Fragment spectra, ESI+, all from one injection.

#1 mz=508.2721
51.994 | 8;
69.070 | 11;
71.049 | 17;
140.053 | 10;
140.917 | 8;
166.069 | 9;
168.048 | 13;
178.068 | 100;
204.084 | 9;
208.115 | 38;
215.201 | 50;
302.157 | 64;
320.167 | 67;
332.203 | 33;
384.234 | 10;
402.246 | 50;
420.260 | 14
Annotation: [M+H]+ of C27H41NO6S, probably Epothilone B, CC(=Cc1csc(C)n1)C1CC2OC2(C)CCCC(C)C(O)C(C)C(=O)C(C)(C)C(O)CC(=O)O1. Likely class: Macrolides and analogues.
Possible structures for C27H41NO6S [M+H]+ (probability): Epothilone B, CC(=Cc1csc(C)n1)C1CC2OC2(C)CCCC(C)C(O)C(C)C(=O)C(C)(C)C(O)CC(=O)O1 (82%); CC(=Cc1csc(C)n1)C1OC(=O)CC(O)C(C)(C)C(=O)C(C)C(O)C(C)CCCC2OC2C1C (3%); other (15%)
Fragment ions: 402.246 = C24H36NO2S+; 384.234 = C24H34NOS+; 332.203 = C20H30NOS+; 320.167 = C18H26NO2S+; 302.157 = C18H24NOS+; 215.201 = C13H27O2+; 208.115 = C12H18NS+; 204.084 = C12H14NS+; 178.068 = C10H12NS+; 168.048 = C8H10NOS+; 166.069 = C9H12NS+; 140.053 = C7H10NS+ from *C(C)=Cc1csc(C)n1; 71.049 = C4H7O+; 69.070 = C5H9+

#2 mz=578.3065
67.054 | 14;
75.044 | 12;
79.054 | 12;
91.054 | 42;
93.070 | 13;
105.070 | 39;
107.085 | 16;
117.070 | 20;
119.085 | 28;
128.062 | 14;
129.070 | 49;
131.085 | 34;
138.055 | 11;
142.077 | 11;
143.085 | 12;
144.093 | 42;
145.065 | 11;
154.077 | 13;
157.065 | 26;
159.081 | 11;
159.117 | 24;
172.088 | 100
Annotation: Best ion formula, uncertain: C29H44N3O9+. A better scan would help confirm this.
Possible structures for C29H40N2O9 [M+NH4]+ (probability): Herbimycin C, COC1C=CC=C(C)C(=O)NC2=CC(=O)C=C(C2=O)C(OC)C(C)CC(OC)C(O)C(C)C=C(C)C1OC(N)=O (14%); Geldanamycin, COc1c(O)cc2c(O)c1C=C(C)CC(OC)C(O)C(C)C=C(C)C(OC(N)=O)C(OC)C=CC=C(C)C(=O)N2 (12%); COC1C=CC=C(C)C(=O)NC2=CC(=O)C=C(C2=O)C(O)C(C)CC(OC)C(OC)C(C)C=C(C)C1OC(N)=O (3%); other (71%)
Fragment ions: 172.088 = C12H12O+•; 159.117 = C12H15+; 159.081 = C11H11O+; 157.065 = C11H9O+; 154.077 = C12H10+•; 145.065 = C10H9O+; 144.093 = C11H12+•; 143.085 = C11H11+; 142.077 = C11H10+•; 138.055 = C7H8NO2+; 131.085 = C10H11+; 129.070 = C10H9+; 128.062 = C10H8+•; 119.085 = C9H11+; 117.070 = C9H9+; 107.085 = C8H11+; 105.070 = C8H9+; 93.070 = C7H9+; 91.054 = C7H7+; 79.054 = C6H7+; 75.044 = C3H7O2+; 67.054 = C5H7+

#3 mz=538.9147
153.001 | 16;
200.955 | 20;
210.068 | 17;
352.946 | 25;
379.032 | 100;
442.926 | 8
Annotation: C21H17Br2O5S+; most likely C21H16Br2O5S as [M+H]+. No structure assigned.
Possible structures for C21H16Br2O5S [M+H]+ (probability): CC1=CC(=C(c2cc(C)c(O)c(Br)c2)c2ccccc2S(=O)(=O)O)C=C(Br)C1=O (38%); Bromocresol purple, Cc1cc(C2(c3cc(C)c(O)c(Br)c3)OS(=O)(=O)c3ccccc32)cc(Br)c1O (27%); other (35%)
Fragment ions: 442.926 = C20H13Br2O2+; 379.032 = C21H16BrO2+; 352.946 = C14H10BrO4S+; 210.068 = C14H10O2+•; 200.955 = C7H6BrO2+; 153.001 = C7H5O2S+
